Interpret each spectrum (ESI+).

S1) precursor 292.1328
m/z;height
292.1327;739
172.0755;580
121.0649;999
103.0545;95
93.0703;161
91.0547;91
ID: Candidate ion formulas, none certain: C19H18NO2+ (81% of fragment height). If right, neutral C19H17NO2, [M+H]+. Under C19H18NO2+: main product ions: 172.0755 C11H10NO+, 121.0649 C8H9O+, 103.0545 C8H7+, 93.0703 C7H9+, 91.0547 C7H7+. Retention 38 s.

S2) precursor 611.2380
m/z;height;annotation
611.2371;201;C35H35N2O8+ (precursor)
474.1530;97;C27H24NO7+
448.1752;524;C26H26NO6+
314.1381;121;C18H20NO4+
311.0905;749;C18H15O5+
187.0389;509;C11H7O3+
177.0548;148;C10H9O3+
163.0387;110;C9H7O3+
159.0438;100;C10H7O2+
150.0672;506;C9H10O2+•
149.0597;174;C9H9O2+
137.0597;206;C8H9O2+
135.0444;140;C8H7O2+
133.0285;222;C8H5O2+
121.0649;999;C8H9O+
103.0545;185;C8H7+
93.0702;175;C7H9+
91.0546;151;C7H7+
ID: [M+H]+ of C35H34N2O8; a weak lead is COc1cc(C2Oc3ccc(C=CC(=O)NCCc4ccc(O)cc4)cc3OC2C(=O)NCCc2ccc(O)cc2)ccc1O or something close to it. Retention 283 s.
Possible structures for C35H34N2O8 [M+H]+ (probability): COc1cc(C2Oc3ccc(C=CC(=O)NCCc4ccc(O)cc4)cc3OC2C(=O)NCCc2ccc(O)cc2)ccc1O 0.40; COc1cc(O)cc(C2Oc3ccc(C=CC(=O)NCCc4ccc(O)cc4)cc3OC2C(=O)NCCc2ccc(O)cc2)c1 0.16; none of these 0.44

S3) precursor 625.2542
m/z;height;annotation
625.2535;122;C36H37N2O8+ (precursor)
488.1695;622;C28H26NO7+
462.1905;314;C27H28NO6+
351.0856;999;C20H15O6+
325.1062;928;C19H17O5+
323.0900;146;C19H15O5+
308.0674;878;C18H12O5+•
307.0956;268;C19H15O4+
293.0804;170;C18H13O4+
293.0435;132;C17H9O5+
292.0730;177;C18H12O4+•
265.0853;141;C17H13O3+
201.0545;188;C12H9O3+
175.0387;156;C10H7O3+
137.0593;184;C8H9O2+
121.0649;828;C8H9O+
103.0545;150;C8H7+
91.0545;174;C7H7+
ID: [M+H]+ of C36H36N2O8; best candidate, uncertain: Grossamide or its isomer, COc1cc(C2Oc3c(OC)cc(C=CC(=O)NCCc4ccc(O)cc4)cc3C2C(=O)NCCc2ccc(O)cc2)ccc1O. Retention 286 s.
Possible structures for C36H36N2O8 [M+H]+ (probability): Grossamide or its isomer, COc1cc(C2Oc3c(OC)cc(C=CC(=O)NCCc4ccc(O)cc4)cc3C2C(=O)NCCc2ccc(O)cc2)ccc1O 0.52; COc1cc(C=C(C(=O)NCCc2ccc(O)cc2)C(=Cc2ccc(O)c(OC)c2)C(=O)NCCc2ccc(O)cc2)ccc1O 0.03; none of these 0.45

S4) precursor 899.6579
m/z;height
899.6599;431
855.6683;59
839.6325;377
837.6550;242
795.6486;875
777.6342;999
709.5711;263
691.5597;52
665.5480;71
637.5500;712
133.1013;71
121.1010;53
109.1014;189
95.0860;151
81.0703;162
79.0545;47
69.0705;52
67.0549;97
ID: Small ions: 133.1013 C10H13+, 121.1010 C9H13+, 109.1014 C8H13+, 95.0860 C7H11+, 81.0703 C6H9+, 69.0705 C5H9+, 67.0549 C5H7+. Retention 585 s.

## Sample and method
Mass spectrometer: Q Exactive Plus
Preparation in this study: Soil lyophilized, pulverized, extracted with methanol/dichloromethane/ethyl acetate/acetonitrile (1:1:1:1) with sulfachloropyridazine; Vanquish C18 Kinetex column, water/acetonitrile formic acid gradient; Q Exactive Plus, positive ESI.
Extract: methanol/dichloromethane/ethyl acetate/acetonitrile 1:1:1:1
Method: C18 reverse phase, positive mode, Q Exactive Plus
State: OK
Setting: city: Norman
Material: backyard soil
Study: Universtiy of Oklahoma USA soils 2019
Repository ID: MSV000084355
